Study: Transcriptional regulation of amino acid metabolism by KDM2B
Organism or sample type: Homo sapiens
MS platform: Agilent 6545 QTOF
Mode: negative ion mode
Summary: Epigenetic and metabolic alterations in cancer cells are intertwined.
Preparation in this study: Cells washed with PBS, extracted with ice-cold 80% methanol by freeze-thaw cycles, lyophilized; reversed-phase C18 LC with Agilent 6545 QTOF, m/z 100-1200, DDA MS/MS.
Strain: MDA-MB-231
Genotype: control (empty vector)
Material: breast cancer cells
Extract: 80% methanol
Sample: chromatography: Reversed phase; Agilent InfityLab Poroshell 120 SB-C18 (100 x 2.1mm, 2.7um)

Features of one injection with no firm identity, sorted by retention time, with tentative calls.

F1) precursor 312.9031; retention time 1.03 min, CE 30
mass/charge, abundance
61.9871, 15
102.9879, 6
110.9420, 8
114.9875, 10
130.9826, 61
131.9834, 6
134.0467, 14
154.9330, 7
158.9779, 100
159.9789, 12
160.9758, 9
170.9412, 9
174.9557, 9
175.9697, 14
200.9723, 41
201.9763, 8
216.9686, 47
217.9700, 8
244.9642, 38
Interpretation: Likely inorganic or metal-containing ion.

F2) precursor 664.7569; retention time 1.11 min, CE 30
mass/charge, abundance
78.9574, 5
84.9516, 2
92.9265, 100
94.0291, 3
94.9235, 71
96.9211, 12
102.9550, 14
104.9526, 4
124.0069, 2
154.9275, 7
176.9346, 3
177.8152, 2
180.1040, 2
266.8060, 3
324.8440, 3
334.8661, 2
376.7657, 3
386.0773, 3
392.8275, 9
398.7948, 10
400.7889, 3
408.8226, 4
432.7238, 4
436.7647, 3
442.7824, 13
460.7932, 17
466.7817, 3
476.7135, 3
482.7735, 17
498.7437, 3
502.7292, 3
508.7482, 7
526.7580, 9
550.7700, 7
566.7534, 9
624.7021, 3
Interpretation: Likely inorganic or metal-containing ion.

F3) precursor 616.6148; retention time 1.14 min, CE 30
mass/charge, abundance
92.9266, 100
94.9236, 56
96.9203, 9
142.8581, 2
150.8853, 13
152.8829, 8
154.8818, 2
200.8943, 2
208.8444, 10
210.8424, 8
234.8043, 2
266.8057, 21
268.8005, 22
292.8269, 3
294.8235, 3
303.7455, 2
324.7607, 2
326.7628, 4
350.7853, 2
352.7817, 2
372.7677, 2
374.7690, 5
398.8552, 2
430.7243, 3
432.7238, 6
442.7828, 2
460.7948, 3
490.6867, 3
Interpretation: Likely inorganic or metal-containing ion.

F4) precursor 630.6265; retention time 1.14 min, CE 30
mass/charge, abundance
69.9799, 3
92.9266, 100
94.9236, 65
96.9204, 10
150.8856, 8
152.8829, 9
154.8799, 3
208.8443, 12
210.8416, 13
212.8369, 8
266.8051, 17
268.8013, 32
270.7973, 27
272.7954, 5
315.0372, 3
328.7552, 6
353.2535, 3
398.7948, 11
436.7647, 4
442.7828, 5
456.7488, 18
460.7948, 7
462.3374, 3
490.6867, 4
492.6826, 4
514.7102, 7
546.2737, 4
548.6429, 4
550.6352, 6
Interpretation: Likely inorganic or metal-containing ion.

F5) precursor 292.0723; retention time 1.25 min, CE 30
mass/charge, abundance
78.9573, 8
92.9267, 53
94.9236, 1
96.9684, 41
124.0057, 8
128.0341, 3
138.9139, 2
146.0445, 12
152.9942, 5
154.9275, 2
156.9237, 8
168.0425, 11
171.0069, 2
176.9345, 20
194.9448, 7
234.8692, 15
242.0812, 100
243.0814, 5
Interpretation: Ion formula probably C8H20ClNO6P-.

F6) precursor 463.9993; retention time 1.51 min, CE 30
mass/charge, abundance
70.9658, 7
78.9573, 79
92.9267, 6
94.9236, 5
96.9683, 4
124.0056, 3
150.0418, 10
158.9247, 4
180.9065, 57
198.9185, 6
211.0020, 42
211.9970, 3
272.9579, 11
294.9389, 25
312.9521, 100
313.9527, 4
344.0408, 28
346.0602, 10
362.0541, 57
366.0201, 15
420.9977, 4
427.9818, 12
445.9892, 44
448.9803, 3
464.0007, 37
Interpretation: Ion formula C10H13N5NaO11P2-; adduct and structure open. This ion alone may not settle the call.

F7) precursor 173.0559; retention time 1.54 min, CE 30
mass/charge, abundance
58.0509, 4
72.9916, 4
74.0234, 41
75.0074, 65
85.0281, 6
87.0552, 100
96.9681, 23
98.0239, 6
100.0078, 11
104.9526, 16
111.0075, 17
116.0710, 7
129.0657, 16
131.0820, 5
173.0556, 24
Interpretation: Mass differences fit CO2 to 129.0657, C3H2O3 to 87.0552. No confident formula. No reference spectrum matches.

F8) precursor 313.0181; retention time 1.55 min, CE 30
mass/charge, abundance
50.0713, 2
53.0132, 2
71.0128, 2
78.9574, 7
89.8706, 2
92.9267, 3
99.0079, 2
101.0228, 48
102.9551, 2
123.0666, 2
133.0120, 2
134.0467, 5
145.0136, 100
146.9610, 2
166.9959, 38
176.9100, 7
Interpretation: No confident formula. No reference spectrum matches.

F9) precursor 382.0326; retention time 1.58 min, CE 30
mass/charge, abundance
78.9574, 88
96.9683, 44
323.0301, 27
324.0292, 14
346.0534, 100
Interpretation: [M+Cl]- of C10H14N5O7P; best candidate, uncertain: adenosine 5'-monophosphate, Nc1ncnc2c1ncn2C1OC(COP(=O)(O)O)C(O)C1O.
Annotated peaks: m/z 78.9574 O3P- | m/z 323.0301 C9H13ClN4O5P- loss of CHNO2 | m/z 346.0534 C10H13N5O7P- loss of HCl
Possible structures for C10H14N5O7P [M+Cl]- (probability): adenosine 5'-monophosphate, Nc1ncnc2c1ncn2C1OC(COP(=O)(O)O)C(O)C1O (0.63) | 2'-Deoxyguanosine 5'-monophosphate, Nc1nc(O)c2ncn(C3CC(O)C(COP(=O)(O)O)O3)c2n1 (0.05) | Formycin-5'-monophosphate, Nc1ncnc2c(C3OC(COP(=O)(O)O)C(O)C3O)[nH]nc12 (0.04) | none of these (0.28)

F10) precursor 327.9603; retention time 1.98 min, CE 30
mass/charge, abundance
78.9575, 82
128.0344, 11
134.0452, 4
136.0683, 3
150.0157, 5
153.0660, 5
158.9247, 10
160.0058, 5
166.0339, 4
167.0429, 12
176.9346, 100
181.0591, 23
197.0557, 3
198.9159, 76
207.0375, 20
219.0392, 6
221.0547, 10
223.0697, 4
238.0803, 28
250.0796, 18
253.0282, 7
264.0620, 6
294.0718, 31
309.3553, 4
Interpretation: Mass differences fit C5H7NO3 to 198.9159. No confident formula. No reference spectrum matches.

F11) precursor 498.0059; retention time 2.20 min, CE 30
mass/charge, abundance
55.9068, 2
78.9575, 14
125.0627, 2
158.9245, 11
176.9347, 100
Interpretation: Likely inorganic or metal-containing ion.

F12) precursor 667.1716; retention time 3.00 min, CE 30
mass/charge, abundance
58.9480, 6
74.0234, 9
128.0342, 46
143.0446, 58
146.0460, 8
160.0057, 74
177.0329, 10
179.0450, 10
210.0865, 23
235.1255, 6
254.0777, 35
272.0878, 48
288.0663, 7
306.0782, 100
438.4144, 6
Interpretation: No confident formula. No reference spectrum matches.

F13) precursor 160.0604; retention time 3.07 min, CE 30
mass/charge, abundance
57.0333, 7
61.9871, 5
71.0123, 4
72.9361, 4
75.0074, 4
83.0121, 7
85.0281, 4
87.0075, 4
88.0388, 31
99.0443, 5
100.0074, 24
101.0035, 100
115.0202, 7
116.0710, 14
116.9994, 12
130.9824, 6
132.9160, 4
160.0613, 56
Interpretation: Ion formula probably C6H10NO4-.

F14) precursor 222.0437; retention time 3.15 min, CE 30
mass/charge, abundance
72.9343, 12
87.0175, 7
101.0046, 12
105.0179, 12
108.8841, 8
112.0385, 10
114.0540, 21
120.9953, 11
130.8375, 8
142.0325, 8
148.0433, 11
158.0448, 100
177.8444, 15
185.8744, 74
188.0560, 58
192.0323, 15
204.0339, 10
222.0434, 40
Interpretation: Mass differences fit CH2O to 192.0323. No confident formula. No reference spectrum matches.

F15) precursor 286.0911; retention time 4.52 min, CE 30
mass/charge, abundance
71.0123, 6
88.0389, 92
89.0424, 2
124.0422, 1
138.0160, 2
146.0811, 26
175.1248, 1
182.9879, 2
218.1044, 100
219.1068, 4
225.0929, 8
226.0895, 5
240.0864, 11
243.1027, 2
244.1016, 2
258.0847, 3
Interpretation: Ion formula C10H17NNaO7-; adduct and structure open. Class: Organooxygen compounds. This ion alone may not settle the call.
Annotated peaks: m/z 71.0123 C3H3O2- | m/z 88.0389 C3H6NO2- loss of C7H11NaO5 | m/z 146.0811 C6H12NO3- loss of C4H5NaO4

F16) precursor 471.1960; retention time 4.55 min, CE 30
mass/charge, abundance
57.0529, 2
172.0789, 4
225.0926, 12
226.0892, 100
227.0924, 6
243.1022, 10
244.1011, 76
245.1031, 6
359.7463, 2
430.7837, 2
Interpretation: Formula candidates: C25H31N2O5S-, score 0.69. Top candidate: [M-H]- of C25H32N2O5S. Under C25H31N2O5S-: fragment formulas: 226.0892 C11H16NO2S-, 225.0926 C12H17O2S-, 172.0789 C8H14NOS-. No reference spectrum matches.
